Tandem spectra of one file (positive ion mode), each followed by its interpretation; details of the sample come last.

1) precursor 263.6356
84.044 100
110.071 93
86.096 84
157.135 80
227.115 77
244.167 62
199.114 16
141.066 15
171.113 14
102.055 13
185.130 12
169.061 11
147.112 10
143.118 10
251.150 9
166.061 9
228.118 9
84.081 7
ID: No annotation. Retention 37 s.

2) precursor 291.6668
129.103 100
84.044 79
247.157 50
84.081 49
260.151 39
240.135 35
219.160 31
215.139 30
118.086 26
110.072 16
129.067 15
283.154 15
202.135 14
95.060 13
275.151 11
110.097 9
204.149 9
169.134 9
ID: Fragments with one fitting formula: 84.081 C5H10N+. Possible markers: 84.081 (lysine or pipecolate immonium). Retention 43 s.

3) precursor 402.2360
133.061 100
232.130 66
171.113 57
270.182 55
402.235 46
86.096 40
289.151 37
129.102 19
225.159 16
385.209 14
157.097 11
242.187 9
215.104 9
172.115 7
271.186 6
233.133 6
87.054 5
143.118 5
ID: Ion C17H32N5O6+, likely [M+H]+ of C17H31N5O6; structure open. Retention 58 s.
Fragment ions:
- 402.235 precursor
- 385.209 C17H29N4O6+
- 289.151 C11H21N4O5+
- 270.182 C13H24N3O3+
- 242.187 C12H24N3O2+
- 232.130 C9H18N3O4+
- 225.159 C12H21N2O2+
- 215.104 C9H15N2O4+
- 171.113 C8H15N2O2+
- 157.097 C7H13N2O2+
- 143.118 C7H15N2O+
- 133.061 C4H9N2O3+
- 129.102 C6H13N2O+
- 87.054 C3H7N2O+
- 86.096 C5H12N+

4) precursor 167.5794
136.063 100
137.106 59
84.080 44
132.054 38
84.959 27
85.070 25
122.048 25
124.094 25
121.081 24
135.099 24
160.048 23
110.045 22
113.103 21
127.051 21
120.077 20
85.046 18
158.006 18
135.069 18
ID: No annotation. Retention 74 s.

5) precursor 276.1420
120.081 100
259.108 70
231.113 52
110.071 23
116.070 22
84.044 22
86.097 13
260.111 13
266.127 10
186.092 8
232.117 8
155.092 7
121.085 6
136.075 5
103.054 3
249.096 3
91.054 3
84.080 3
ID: Fragments with one fitting formula: 116.070 C5H10NO2+, 86.097 C5H12N+. Retention 75 s.

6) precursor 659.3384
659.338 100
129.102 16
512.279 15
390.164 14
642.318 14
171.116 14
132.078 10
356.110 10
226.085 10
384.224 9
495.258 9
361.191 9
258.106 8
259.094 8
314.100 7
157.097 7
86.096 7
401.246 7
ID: Fragments with one fitting formula: 86.096 C5H12N+. Possible markers: 86.096 (leucine or isoleucine immonium). Retention 98 s.

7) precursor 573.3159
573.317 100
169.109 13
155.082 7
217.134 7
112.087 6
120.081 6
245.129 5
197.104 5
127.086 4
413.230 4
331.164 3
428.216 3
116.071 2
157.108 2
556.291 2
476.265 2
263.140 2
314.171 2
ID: Tentatively NC(N)=NCCCC(N)C(=O)NCC(=O)N1CCCC1C(=O)NC(Cc1ccccc1)C(=O)N1CCCC1C(=O)O or a related isomer (C27H40N8O6, [M+H]+). Likely class: Polypeptides. Retention 137 s.
Structure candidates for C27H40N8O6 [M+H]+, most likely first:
- 14% NC(N)=NCCCC(N)C(=O)NCC(=O)N1CCCC1C(=O)NC(Cc1ccccc1)C(=O)N1CCCC1C(=O)O
- 86% other
Fragment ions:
- 573.317 precursor
- 556.291 C27H38N7O6+
- 263.140 C14H19N2O3+
- 217.134 C13H17N2O+
- 197.104 C8H13N4O2+
- 169.109 C7H13N4O+
- 157.108 C6H13N4O+
- 155.082 C7H11N2O2+
- 127.086 C6H11N2O+
- 120.081 C8H10N+
- 116.071 C5H10NO2+
- 112.087 C5H10N3+

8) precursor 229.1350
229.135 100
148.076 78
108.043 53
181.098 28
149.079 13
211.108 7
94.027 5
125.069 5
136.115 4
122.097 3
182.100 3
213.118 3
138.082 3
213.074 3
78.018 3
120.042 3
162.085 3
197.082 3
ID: Ion C14H17N2O+, likely [M+H]+ of C14H16N2O; structure open. This scan alone may not settle the call. Retention 184 s.
Fragment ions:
- 229.135 precursor
- 148.076 C9H10NO+
- 125.069 C6H9N2O+
- 122.097 C8H12N+
- 108.043 C6H6NO+
- 94.027 C5H4NO+

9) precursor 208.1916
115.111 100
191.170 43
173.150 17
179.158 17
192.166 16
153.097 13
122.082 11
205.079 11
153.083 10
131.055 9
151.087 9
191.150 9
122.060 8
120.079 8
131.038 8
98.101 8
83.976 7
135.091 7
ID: The ion is C10H26NO3+. This scan alone may not settle the call. Some main peaks are unassigned, so the spectrum may be mixed. Retention 188 s.

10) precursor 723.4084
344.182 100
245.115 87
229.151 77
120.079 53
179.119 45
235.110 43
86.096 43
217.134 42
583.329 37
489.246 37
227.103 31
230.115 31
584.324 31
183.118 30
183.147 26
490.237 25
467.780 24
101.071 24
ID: Fragments with one fitting formula: 101.071 C4H9N2O+, 86.096 C5H12N+. Possible markers: 86.096 (leucine or isoleucine immonium). Retention 194 s.

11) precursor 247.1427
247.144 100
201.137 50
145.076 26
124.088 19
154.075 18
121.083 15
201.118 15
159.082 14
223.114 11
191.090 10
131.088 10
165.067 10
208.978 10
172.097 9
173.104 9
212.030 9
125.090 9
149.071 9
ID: Best ion formula, uncertain: C14H19N2O2+. This scan alone may not settle the call. Retention 212 s.
Fragment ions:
- 247.144 precursor
- 201.137 C13H17N2+
- 165.067 C8H9N2O2+
- 159.082 C11H11O+
- 149.071 C8H9N2O+
- 145.076 C9H9N2+

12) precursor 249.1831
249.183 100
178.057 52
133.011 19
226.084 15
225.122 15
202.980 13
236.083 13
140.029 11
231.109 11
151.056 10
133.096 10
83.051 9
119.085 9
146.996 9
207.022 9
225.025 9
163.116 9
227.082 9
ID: The ion is C14H26NaO2+. Another ion of the same compound would help confirm this. Some main peaks are unassigned, so the spectrum may be mixed. Retention 244 s.

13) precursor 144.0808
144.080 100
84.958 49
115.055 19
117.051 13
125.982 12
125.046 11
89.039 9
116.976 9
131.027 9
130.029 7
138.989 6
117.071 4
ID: Best ion formula, uncertain: C10H10N+. This scan alone may not settle the call. Retention 259 s.

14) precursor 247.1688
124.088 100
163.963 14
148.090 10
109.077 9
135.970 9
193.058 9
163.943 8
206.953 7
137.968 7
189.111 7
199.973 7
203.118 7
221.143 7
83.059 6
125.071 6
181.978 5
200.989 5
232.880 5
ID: Best ion formula, uncertain: C12H19N6+. This scan alone may not settle the call. Retention 446 s.
Fragment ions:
- 124.088 C6H10N3+
- 109.077 C6H9N2+
- 83.059 C4H7N2+

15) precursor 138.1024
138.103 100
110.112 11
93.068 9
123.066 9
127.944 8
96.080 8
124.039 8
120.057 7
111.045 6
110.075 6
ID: Best ion formula, uncertain: C7H12N3+. This scan alone may not settle the call. Retention 495 s.

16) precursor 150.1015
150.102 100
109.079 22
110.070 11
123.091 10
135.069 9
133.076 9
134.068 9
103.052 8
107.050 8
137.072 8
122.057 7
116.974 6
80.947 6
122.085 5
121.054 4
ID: Best ion formula, uncertain: C8H12N3+. This scan alone may not settle the call. Retention 593 s.

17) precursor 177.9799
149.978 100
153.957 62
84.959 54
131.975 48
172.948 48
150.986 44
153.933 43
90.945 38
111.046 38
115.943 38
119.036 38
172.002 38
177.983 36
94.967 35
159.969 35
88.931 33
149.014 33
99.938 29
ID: Neutral losses: H2O to 159.969, CH2O2 to 131.975. Retention 766 s.

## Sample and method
Species named by the depositors: Escherichia coli
Mass spectrometer: maXis 4G
Medium: tryptic soy broth
Extract: solid-phase extraction, methanol eluate
Material: culture supernatant
Data set: AMG Bloom Attack
